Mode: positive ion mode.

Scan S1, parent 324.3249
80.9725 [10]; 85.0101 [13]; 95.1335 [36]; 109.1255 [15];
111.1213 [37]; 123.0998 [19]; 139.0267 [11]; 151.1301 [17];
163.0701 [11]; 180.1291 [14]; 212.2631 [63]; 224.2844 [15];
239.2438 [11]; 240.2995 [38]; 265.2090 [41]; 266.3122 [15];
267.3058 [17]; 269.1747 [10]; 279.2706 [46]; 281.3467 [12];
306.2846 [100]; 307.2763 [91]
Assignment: Ion formula probably C21H42NO+. This scan alone may not settle the call. Much of the strong signal is not assigned to this ion. It comes off at 2148 s.

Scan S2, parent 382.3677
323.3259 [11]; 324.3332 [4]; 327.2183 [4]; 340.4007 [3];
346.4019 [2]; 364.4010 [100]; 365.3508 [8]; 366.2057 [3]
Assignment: Ion formula probably C24H48NO2+. Much of the strong signal is not assigned to this ion. It comes off at 2200 s.

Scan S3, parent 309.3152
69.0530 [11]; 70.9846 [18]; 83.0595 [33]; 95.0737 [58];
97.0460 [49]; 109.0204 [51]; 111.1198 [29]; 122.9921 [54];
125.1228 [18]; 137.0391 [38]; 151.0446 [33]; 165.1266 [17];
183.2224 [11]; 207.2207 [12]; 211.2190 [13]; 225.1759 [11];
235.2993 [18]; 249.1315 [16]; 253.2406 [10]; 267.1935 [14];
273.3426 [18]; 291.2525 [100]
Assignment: The ion is C21H41O+. This scan alone may not settle the call. Much of the strong signal is not assigned to this ion. It comes off at 2139 s.

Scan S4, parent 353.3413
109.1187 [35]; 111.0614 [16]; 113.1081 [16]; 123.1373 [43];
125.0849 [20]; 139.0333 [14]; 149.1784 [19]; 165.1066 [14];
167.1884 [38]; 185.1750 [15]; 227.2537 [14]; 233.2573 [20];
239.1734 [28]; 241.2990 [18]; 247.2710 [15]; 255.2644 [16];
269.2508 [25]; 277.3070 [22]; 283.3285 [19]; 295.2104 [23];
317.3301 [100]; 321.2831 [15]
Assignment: Ion formula probably C23H45O2+. This scan alone may not settle the call. It comes off at 2201 s.

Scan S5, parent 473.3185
305.1299 [2]; 361.1924 [40] C21H30O3P+; 417.2552 [100] C25H38O3P+ (loss of C4H8); 473.3169 [16] C29H46O3P+ (precursor)
Assignment: Likely formula C29H45O3P ([M+H]+, ion C29H46O3P+). Likely class: Benzene and substituted derivatives. Confidence 0.70. It comes off at 2184 s.
Structure candidates for C29H45O3P [M+H]+, most likely first: CC(C)(C)c1ccc(OP(C)(=O)Oc2ccc(C(C)(C)C)cc2C(C)(C)C)c(C(C)(C)C)c1 30%; bis(2,4-ditert-butylphenyl) methyl phosphite, COP(Oc1ccc(C(C)(C)C)cc1C(C)(C)C)Oc1ccc(C(C)(C)C)cc1C(C)(C)C 11%; Cc1cc(C(C)(C)C)c(OP(O)Oc2ccc(C(C)(C)C)cc2C(C)(C)C)c(C(C)(C)C)c1 4%; Cc1cc(C(C)(C)C)cc(C(C)(C)C)c1OP(O)Oc1ccc(C(C)(C)C)cc1C(C)(C)C 3%; something else 52%

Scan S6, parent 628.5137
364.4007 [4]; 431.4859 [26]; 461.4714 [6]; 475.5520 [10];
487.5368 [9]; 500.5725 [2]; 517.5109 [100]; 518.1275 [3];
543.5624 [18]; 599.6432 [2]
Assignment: Likely inorganic or metal-containing ion. Confidence 0.65. It comes off at 2149 s.

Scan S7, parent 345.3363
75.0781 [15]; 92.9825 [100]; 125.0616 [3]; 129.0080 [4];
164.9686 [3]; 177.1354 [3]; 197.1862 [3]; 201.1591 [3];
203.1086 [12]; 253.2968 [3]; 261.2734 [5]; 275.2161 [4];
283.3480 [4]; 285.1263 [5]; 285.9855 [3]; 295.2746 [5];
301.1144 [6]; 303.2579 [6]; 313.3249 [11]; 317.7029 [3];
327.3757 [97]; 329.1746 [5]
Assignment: Ion formula probably C21H45O3+. Much of the strong signal is not assigned to this ion. It comes off at 2215 s.

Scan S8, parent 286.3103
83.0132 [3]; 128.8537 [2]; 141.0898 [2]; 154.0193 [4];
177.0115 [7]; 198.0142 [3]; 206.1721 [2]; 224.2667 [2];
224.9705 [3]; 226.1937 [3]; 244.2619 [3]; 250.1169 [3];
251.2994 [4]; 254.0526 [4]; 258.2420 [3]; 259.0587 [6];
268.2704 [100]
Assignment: Ion formula probably C18H40NO+. It comes off at 2171 s.

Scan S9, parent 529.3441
361.1563 [16] C20H26O4P+; 417.2187 [100] C24H34O4P+; 473.2812 [43] C28H42O4P+ (loss of C4H8); 529.3433 [6] C32H50O4P+ (precursor)
Assignment: Ion formula probably C32H50O4P+. Confidence 0.52. It comes off at 2126 s.

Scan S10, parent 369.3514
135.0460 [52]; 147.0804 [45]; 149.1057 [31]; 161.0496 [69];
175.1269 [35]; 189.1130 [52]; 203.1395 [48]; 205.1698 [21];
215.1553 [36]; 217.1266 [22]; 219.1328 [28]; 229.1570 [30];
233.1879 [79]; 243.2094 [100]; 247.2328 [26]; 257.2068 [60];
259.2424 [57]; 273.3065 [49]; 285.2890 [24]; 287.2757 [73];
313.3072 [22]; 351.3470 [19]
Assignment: Ion formula probably C27H45+. Much of the strong signal is not assigned to this ion. It comes off at 2126 s.

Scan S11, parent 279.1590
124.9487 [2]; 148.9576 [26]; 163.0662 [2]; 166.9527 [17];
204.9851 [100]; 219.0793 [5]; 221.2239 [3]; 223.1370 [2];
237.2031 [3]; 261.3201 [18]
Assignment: The ion is C16H23O4+. This scan alone may not settle the call. Much of the strong signal is not assigned to this ion. It comes off at 2188 s.

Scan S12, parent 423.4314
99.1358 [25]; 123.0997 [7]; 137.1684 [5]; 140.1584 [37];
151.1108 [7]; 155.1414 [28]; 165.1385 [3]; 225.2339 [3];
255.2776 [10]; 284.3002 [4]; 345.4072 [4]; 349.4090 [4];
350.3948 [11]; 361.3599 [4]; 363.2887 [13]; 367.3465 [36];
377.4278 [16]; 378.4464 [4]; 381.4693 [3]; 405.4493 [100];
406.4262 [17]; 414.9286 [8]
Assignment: Ion formula probably C27H55N2O+. This scan alone may not settle the call. Much of the strong signal is not assigned to this ion. It comes off at 2194 s.

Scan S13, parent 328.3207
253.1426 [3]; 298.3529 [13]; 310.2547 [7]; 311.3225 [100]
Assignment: Ion formula probably C20H42NO2+. Much of the strong signal is not assigned to this ion. It comes off at 2179 s.

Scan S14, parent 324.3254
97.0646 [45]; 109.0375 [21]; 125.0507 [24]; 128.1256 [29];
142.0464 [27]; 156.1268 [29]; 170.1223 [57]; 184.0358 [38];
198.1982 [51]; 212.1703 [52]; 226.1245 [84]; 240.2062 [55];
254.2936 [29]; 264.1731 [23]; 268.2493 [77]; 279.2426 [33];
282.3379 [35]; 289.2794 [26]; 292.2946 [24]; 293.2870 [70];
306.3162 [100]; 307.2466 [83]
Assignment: Ion formula probably C21H42NO+. It comes off at 2209 s.

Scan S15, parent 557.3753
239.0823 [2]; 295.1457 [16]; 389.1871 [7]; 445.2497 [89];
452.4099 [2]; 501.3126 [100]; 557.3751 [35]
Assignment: Neutral losses: C4H8 to 501.3126. Formula candidates: C34H54O4P+ (score 0.69, explains 95%). Top candidate: [M+H]+ of C34H53O4P. Assuming C34H54O4P+: fragments: 501.3126 C30H46O4P+, 445.2497 C26H38O4P+, 389.1871 C22H30O4P+, 295.1457 C16H24O3P+. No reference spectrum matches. It comes off at 2129 s.

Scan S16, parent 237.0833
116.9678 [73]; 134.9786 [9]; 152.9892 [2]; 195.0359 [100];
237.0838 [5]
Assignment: Probably not a sample metabolite as such: calcium adduct ion, CaC8H21O3S+. Confidence 0.93. It comes off at 2205 s.

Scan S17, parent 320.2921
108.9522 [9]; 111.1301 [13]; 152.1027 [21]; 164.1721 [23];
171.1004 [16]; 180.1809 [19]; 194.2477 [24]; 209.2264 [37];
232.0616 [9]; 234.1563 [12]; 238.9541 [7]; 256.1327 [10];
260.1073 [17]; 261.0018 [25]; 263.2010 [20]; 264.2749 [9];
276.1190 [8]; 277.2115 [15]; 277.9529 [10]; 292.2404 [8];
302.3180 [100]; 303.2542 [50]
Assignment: Ion formula probably C19H39NNaO+. Another ion of the same compound would help confirm this. Much of the strong signal is not assigned to this ion. It comes off at 2145 s.

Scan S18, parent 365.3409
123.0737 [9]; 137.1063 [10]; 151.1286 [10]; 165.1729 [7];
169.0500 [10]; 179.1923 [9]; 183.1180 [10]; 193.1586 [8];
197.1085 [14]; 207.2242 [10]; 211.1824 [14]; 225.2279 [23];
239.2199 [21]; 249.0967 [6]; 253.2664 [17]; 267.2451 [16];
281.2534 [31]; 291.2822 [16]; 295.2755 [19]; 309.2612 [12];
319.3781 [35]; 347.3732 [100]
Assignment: The ion is C24H45O2+. This scan alone may not settle the call. Much of the strong signal is not assigned to this ion. It comes off at 2182 s.

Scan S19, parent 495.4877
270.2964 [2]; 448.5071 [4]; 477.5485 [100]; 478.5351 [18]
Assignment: The ion is C31H63N2O2+. This scan alone may not settle the call. Much of the strong signal is not assigned to this ion. It comes off at 2158 s.

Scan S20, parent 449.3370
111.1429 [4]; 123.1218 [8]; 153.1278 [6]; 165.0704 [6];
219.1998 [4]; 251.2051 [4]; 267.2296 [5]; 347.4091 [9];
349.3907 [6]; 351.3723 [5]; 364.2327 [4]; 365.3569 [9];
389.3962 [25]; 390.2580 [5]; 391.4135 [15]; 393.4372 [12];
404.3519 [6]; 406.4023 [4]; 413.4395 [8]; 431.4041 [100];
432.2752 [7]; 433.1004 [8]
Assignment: Fragments with one fitting formula: 165.0704 C13H9+, 153.1278 C10H17O+. Formula: undetermined. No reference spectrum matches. It comes off at 2173 s.

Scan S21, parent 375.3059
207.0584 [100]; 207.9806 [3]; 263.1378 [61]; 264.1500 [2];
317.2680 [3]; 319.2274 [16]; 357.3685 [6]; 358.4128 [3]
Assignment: Ion formula probably C28H39+. This scan alone may not settle the call. Much of the strong signal is not assigned to this ion. It comes off at 2190 s.

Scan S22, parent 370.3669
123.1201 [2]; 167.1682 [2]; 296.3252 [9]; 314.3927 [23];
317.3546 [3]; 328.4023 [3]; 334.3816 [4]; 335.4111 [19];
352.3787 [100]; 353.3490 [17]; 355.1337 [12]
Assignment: The ion is C23H48NO2+. This scan alone may not settle the call. Much of the strong signal is not assigned to this ion. It comes off at 2187 s.

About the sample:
Species: Homo sapiens
MS platform: LTQ Orbitrap Velos
Time: 0 h
Method: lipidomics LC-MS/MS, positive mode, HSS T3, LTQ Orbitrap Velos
Material: primary lung fibroblasts
Treatment: icMERS-CoV infection
Project: Primary human fibroblasts lipidome response to an icMERS coronavirus
